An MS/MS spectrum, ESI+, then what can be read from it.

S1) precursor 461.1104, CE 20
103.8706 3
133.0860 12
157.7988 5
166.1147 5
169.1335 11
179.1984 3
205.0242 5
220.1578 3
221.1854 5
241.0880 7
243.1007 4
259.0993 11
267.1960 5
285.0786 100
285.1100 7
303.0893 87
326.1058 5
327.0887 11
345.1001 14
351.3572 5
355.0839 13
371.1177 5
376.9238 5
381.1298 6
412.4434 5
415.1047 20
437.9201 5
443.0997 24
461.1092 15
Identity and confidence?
Precursor loses H2O to 443.0997, CH2O2 to 415.1047, C6H8O6 to 285.0786. Low-mass fragments fit 169.1335 C9H17N2O+, 133.0860 C6H13O3+. Tentative formulas, best first: C13H26N4O10PS+ (81% of fragment height). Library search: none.

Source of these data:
Species named by the depositors: Homo sapiens
Title: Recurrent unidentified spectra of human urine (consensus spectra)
